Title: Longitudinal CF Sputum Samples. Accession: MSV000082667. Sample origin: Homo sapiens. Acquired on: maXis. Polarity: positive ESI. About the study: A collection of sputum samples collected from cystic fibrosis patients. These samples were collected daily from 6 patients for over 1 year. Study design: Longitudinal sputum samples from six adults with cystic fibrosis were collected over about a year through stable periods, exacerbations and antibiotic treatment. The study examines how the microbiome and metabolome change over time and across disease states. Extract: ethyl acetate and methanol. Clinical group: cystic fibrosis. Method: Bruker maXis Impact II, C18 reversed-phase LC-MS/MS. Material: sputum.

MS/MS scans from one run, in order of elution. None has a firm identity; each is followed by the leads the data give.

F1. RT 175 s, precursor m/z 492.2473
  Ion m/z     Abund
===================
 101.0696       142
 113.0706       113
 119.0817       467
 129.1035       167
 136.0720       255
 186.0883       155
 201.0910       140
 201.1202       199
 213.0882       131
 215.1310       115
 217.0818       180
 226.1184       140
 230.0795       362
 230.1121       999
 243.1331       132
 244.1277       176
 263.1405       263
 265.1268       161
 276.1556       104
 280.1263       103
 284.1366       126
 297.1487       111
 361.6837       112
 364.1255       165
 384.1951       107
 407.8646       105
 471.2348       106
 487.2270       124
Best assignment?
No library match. Formula: undetermined. Small ions: 113.0706 C5H9N2O+, 101.0696 C4H9N2O+.

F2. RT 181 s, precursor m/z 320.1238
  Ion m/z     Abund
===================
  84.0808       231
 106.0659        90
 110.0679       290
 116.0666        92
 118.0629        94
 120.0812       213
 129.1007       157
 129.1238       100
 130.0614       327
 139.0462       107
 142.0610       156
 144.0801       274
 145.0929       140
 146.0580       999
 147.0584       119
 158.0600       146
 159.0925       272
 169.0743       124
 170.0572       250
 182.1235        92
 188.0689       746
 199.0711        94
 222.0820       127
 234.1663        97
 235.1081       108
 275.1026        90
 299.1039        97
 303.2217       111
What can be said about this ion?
C15H18N3O5+; most likely C15H17N3O5 as [M+H]+. No structure assigned.

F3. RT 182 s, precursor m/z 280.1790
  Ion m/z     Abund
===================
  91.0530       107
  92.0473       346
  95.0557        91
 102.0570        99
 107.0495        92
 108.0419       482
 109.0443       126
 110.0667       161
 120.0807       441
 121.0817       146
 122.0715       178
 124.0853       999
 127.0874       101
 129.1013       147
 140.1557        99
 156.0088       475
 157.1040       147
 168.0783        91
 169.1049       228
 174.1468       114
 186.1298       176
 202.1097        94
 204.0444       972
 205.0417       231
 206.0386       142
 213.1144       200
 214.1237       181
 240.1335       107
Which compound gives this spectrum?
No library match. Formula: undetermined. Small ions: 124.0853 C6H10N3+, 120.0807 C8H10N+, 91.0530 C7H7+. Often a marker: 120.0807 (phenylalanine immonium); isomers are possible.
